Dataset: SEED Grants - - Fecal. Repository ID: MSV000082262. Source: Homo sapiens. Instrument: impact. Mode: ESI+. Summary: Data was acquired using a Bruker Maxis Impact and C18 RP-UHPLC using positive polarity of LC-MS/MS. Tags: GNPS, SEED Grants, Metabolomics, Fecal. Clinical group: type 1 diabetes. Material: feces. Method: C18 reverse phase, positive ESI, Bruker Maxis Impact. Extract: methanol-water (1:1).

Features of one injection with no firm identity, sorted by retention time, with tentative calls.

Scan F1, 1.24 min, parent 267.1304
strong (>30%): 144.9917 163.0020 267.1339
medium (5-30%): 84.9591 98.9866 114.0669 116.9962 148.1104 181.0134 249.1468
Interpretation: Formula: undetermined. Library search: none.

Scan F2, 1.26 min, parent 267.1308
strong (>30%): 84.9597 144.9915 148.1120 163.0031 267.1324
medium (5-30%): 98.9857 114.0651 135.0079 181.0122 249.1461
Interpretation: Ion formula probably C13H19N2O4+. The call may need more than this one scan. Much of the strong signal is not assigned to this ion.

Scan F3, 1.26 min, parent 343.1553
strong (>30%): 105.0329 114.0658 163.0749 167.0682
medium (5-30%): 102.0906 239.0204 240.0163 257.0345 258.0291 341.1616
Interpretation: Ion formula probably C18H25ClN2NaO+.
Ranked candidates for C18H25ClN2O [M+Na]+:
Rodocaine, Cc1cccc(Cl)c1NC(=O)CCN1CCCC2CCCC21 (0.26)
none of these (0.74)
Annotated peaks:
102.0906 = C5H12NO+
105.0329 = C7H5O+

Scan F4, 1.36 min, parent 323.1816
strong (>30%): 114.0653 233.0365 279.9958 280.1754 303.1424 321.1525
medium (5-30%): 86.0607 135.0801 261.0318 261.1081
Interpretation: Losses from the precursor: HNCO to 280.1754. By mass alone: 86.0607 C4H8NO+. Formula: undetermined. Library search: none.

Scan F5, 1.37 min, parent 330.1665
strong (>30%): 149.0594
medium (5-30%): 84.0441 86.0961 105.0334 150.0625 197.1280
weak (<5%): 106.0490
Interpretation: Ion formula probably C14H24N3O6+. The call may need more than this one scan.
Ranked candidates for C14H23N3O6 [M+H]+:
Asp-Pro-Val, CC(C)C(NC(=O)C1CCCN1C(=O)C(N)CC(=O)O)C(=O)O (0.32)
none of these (0.68)
Annotated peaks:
84.0441 = C4H6NO+
86.0961 = C5H12N+
105.0334 = C7H5O+
106.0490 = C3H8NO3+
149.0594 = C9H9O2+
197.1280 = C10H17N2O2+

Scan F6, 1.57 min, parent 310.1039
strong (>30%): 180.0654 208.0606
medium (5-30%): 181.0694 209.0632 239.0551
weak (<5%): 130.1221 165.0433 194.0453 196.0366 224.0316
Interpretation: Ranked ion formulas (unconfirmed): C13H16N3O6+, score 0.56. If right, neutral C13H15N3O6, [M+H]+. Assuming C13H16N3O6+: assigned ions: 239.0551 C11H11O6+, 208.0606 C10H10NO4+, 194.0453 C9H8NO4+, 180.0654 C9H10NO3+. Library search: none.

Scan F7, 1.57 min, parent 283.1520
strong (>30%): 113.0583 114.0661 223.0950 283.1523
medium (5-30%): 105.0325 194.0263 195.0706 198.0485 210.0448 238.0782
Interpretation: Formula: undetermined. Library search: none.

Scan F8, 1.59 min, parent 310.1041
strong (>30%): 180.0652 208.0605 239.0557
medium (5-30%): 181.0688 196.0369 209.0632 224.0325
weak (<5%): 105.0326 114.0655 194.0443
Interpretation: Ranked ion formulas (unconfirmed): C13H16N3O6+, score 0.53; C16H17NNaO4+, score 0.09. If right, neutral C13H15N3O6, [M+H]+. Assuming C13H16N3O6+: fragments: 239.0557 C11H11O6+, 208.0605 C10H10NO4+, 194.0443 C9H8NO4+, 180.0652 C9H10NO3+. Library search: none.

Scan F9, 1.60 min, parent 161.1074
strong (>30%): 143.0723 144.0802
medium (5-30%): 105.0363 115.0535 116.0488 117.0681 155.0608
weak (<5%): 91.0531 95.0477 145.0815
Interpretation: Likely Tryptamine, NCCc1c[nH]c2ccccc12 (C10H12N2, [M+H]+). Likely class: Indoles and derivatives.
Ranked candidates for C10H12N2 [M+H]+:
Tryptamine, NCCc1c[nH]c2ccccc12 (0.82)
none of these (0.18)
Annotated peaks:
91.0531 = C7H7+
115.0535 = C9H7+
116.0488 = C8H6N+
117.0681 = C9H9+
144.0802 = C10H10N+

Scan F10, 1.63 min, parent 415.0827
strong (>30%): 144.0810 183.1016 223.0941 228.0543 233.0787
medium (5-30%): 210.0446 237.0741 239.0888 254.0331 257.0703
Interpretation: By mass alone: 144.0810 C10H10N+. Ranked ion formulas (unconfirmed): C16H19N2O9S+, score 0.14. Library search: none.

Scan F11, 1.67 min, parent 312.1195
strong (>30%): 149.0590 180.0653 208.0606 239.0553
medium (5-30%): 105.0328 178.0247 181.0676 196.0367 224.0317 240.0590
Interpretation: Probably not a sample metabolite as such: calcium adduct ion, CaC12H25O5Na+.

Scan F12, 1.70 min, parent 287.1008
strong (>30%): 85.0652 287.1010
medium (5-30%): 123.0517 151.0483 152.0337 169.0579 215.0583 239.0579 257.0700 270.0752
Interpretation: [M+Na]+ of C13H16N2O4; best candidate, uncertain: Phenylacetylglutamine, NC(=O)CCC(NC(=O)Cc1ccccc1)C(=O)O.
Ranked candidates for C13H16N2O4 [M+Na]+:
Phenylacetylglutamine, NC(=O)CCC(NC(=O)Cc1ccccc1)C(=O)O (0.56)
none of these (0.44)
Annotated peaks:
85.0652 = C5H9O+
123.0517 = C4H8N2NaO+
152.0337 = C7H6NO3+
169.0579 = C5H10N2NaO3+
270.0752 = C13H13NNaO4+
287.1010 = C13H16N2NaO4+ precursor

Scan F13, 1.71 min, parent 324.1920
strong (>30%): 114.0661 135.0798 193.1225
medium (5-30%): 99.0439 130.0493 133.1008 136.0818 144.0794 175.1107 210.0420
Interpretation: Ranked ion formulas (unconfirmed): C14H31NO5P+, score 0.27; C16H26N3O4+, score 0.11. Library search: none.

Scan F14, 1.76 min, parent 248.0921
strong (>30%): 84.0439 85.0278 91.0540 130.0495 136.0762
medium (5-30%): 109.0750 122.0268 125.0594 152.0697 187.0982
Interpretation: [M+H-H2O]+ of C13H15NO5; a weak lead is N-Phenylacetylglutamic acid, O=C(O)CCC(NC(=O)Cc1ccccc1)C(=O)O or something close to it. Likely class: Carboxylic acids and derivatives.
Ranked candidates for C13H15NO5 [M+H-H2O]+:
N-Phenylacetylglutamic acid, O=C(O)CCC(NC(=O)Cc1ccccc1)C(=O)O (0.42)
none of these (0.58)
Annotated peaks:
84.0439 = C4H6NO+
85.0278 = C4H5O2+
91.0540 = C7H7+
125.0594 = C7H9O2+
130.0495 = C5H8NO3+
136.0762 = C8H10NO+
152.0697 = C8H10NO2+

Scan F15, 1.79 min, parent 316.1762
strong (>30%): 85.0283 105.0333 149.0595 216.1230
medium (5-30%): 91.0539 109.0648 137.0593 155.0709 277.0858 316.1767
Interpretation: A weak lead: CAR 8:2;O2, C15H25NO6, [M+H]+. This scan alone may not settle the call.
Annotated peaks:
85.0283 = C4H5O2+
91.0539 = C7H7+
105.0333 = C7H5O+
109.0648 = C7H9O+
137.0593 = C8H9O2+
149.0595 = C9H9O2+
155.0709 = C8H11O3+
216.1230 = C10H18NO4+
316.1767 = C15H26NO6+ precursor

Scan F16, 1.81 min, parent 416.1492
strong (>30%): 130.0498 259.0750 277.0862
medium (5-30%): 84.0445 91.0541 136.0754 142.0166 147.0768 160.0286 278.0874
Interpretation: Ranked ion formulas (unconfirmed): C17H26N3O7S+, score 0.12. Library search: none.

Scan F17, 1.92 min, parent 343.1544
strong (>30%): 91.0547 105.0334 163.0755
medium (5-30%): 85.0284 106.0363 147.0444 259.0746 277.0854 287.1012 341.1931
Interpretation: [M+H]+ of C20H22O5; a weak lead is Di(propylene glycol) dibenzoate, CC(COCC(C)OC(=O)c1ccccc1)OC(=O)c1ccccc1 or something close to it.
Ranked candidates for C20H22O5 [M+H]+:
Di(propylene glycol) dibenzoate, CC(COCC(C)OC(=O)c1ccccc1)OC(=O)c1ccccc1 (0.39)
2-(2-benzoyloxypropoxy)propyl benzoate, CC(COC(=O)c1ccccc1)OCC(C)OC(=O)c1ccccc1 (0.22)
3-(3-benzoyloxypropoxy)propyl benzoate, O=C(OCCCOCCCOC(=O)c1ccccc1)c1ccccc1 (0.12)
3-(2-benzoyloxypropoxy)propyl benzoate, CC(COCCCOC(=O)c1ccccc1)OC(=O)c1ccccc1 (0.03)
none of these (0.24)
Annotated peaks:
85.0284 = C4H5O2+
91.0547 = C7H7+
105.0334 = C7H5O+
147.0444 = C9H7O2+
163.0755 = C10H11O2+
259.0746 = C18H11O2+
277.0854 = C18H13O3+

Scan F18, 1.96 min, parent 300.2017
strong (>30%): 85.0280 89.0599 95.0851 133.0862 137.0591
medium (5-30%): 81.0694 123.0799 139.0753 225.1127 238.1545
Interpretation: Likely Hexaethylene glycol, OCCOCCOCCOCCOCCOCCO (C12H26O7, [M+NH4]+). This scan alone may not settle the call.
Ranked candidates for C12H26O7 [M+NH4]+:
Hexaethylene glycol, OCCOCCOCCOCCOCCOCCO (0.79)
none of these (0.21)
Annotated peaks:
81.0694 = C6H9+
85.0280 = C4H5O2+
89.0599 = C4H9O2+ (*CCOCCO)
95.0851 = C7H11+
123.0799 = C8H11O+
133.0862 = C6H13O3+ (*CCOCCOCCO)
137.0591 = C8H9O2+
139.0753 = C8H11O2+

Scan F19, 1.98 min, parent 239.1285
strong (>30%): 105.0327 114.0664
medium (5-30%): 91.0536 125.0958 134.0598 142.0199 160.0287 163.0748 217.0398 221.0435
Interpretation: Ranked ion formulas (unconfirmed): C13H19O4+, score 0.43. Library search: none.

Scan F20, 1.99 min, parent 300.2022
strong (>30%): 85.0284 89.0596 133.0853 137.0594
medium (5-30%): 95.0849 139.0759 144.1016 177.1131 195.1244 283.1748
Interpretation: Likely Hexaethylene glycol, OCCOCCOCCOCCOCCOCCO (C12H26O7, [M+NH4]+). This scan alone may not settle the call.
Ranked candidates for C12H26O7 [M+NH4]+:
Hexaethylene glycol, OCCOCCOCCOCCOCCOCCO (0.75)
none of these (0.25)
Annotated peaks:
85.0284 = C4H5O2+
89.0596 = C4H9O2+ (*CCOCCO)
95.0849 = C7H11+
133.0853 = C6H13O3+ (*CCOCCOCCO)
137.0594 = C8H9O2+
139.0759 = C8H11O2+
283.1748 = C12H27O7+

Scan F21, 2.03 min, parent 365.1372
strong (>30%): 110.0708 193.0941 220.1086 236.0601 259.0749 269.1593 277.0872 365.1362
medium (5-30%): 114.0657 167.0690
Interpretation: [M+Na]+ of C20H22O5; a weak lead is Di(propylene glycol) dibenzoate, CC(COCC(C)OC(=O)c1ccccc1)OC(=O)c1ccccc1 or something close to it. This ion alone may not settle the call.
Annotated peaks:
277.0872 = C18H13O3+
365.1362 = C20H22NaO5+ precursor

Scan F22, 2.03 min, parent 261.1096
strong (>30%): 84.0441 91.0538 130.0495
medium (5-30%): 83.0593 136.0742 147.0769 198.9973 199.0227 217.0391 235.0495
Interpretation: Formula: undetermined. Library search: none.

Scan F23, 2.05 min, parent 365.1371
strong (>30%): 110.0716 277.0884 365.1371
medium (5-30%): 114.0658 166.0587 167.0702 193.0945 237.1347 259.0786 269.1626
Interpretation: [M+Na]+ of C20H22O5; a weak lead is Di(propylene glycol) dibenzoate, CC(COCC(C)OC(=O)c1ccccc1)OC(=O)c1ccccc1 or something close to it. This ion alone may not settle the call.
Annotated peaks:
167.0702 = C9H11O3+
277.0884 = C18H13O3+
365.1371 = C20H22NaO5+ precursor

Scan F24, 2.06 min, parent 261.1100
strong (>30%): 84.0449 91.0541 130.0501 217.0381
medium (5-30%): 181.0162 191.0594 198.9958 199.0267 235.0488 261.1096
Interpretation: By mass alone: 84.0449 C4H6NO+. Formula: undetermined. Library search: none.

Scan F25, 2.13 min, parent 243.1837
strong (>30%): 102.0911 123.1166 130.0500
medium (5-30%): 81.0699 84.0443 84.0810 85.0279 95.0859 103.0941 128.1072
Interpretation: By mass alone: 95.0859 C7H11+, 84.0810 C5H10N+. Formula: undetermined. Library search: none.

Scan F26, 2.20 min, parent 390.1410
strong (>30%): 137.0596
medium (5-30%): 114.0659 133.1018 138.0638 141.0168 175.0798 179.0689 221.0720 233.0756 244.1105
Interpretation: Ranked ion formulas (unconfirmed): C20H19F3N3O2+, score 0.08. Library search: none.

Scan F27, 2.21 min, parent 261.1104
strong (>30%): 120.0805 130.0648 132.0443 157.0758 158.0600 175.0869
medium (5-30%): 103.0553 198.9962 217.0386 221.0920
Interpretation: Formula: undetermined. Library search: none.

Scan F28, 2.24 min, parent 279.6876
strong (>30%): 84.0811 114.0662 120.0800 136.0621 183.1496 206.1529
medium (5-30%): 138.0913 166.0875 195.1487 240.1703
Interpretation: Formula: undetermined. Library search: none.

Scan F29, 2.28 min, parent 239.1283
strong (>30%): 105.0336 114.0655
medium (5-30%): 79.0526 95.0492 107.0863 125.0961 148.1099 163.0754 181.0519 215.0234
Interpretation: Ion formula probably C13H19O4+.
Ranked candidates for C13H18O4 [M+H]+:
4-(2-hydroxyethoxy)butyl benzoate, O=C(OCCCCOCCO)c1ccccc1 (0.10)
2-(2-hydroxypropoxy)propyl benzoate, CC(O)COC(C)COC(=O)c1ccccc1 (0.04)
none of these (0.86)
Annotated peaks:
79.0526 = C6H7+
95.0492 = C6H7O+
105.0336 = C7H5O+
107.0863 = C8H11+
125.0961 = C8H13O+
163.0754 = C10H11O2+

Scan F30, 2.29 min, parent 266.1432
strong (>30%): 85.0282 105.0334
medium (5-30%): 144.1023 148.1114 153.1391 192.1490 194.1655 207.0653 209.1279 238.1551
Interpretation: By mass alone: 153.1391 C9H17N2+. Formula: undetermined. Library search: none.

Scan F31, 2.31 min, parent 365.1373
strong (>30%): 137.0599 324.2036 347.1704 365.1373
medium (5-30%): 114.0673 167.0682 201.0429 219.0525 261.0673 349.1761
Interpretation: Formula: undetermined. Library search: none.

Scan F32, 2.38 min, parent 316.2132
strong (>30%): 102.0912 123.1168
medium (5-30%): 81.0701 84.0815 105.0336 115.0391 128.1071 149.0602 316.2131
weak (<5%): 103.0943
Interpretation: Likely formula C16H29NO5 ([M+H]+, ion C16H30NO5+). Likely class: Fatty Acyls.
Ranked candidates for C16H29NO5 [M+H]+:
COC(=O)CCC(=O)OCCN1C(C)(C)CC(O)CC1(C)C (0.11)
CC1(C)CC(OC(=O)CCCC(=O)O)CC(C)(C)N1CCO (in silico) (0.03)
COC(=O)CCC(=O)OC1CC(C)(C)N(CCO)C(C)(C)C1 (in silico) (0.03)
none of these (0.83)
Annotated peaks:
81.0701 = C6H9+
84.0815 = C5H10N+
102.0912 = C5H12NO+
105.0336 = C7H5O+
115.0391 = C5H7O3+
123.1168 = C9H15+
128.1071 = C7H14NO+
149.0602 = C9H9O2+
316.2131 = C16H30NO5+ precursor

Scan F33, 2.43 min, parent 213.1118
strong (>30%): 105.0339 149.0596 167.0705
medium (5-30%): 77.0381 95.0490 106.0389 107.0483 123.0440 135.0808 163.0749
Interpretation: Likely formula C11H16O4 ([M+H]+, ion C11H17O4+).
Ranked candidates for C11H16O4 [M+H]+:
4-(3-hydroxypropyl)-2,6-dimethoxyphenol, COc1cc(CCCO)cc(OC)c1O (0.11)
2-[2-hydroxyethoxy(phenyl)methoxy]ethanol, OCCOC(OCCO)c1ccccc1 (0.04)
none of these (0.85)
Annotated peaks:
77.0381 = C6H5+
95.0490 = C6H7O+
105.0339 = C7H5O+
107.0483 = C7H7O+
123.0440 = C7H7O2+
135.0808 = C9H11O+
149.0596 = C9H9O2+
163.0749 = C10H11O2+
167.0705 = C9H11O3+

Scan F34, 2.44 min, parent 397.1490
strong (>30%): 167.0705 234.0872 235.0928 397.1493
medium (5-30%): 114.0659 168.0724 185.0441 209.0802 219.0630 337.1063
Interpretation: Likely formula C17H26O9 ([M+Na]+, ion C17H26NaO9+). This scan alone may not settle the call.
Ranked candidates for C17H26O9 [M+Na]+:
Dihydrosyringin, COc1cc(CCCO)cc(OC)c1OC1OC(CO)C(O)C(O)C1O (0.17)
none of these (0.83)
Annotated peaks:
167.0705 = C9H11O3+
185.0441 = C8H9O5+
219.0630 = C10H12NaO4+
235.0928 = C11H16NaO4+
397.1493 = C17H26NaO9+ precursor
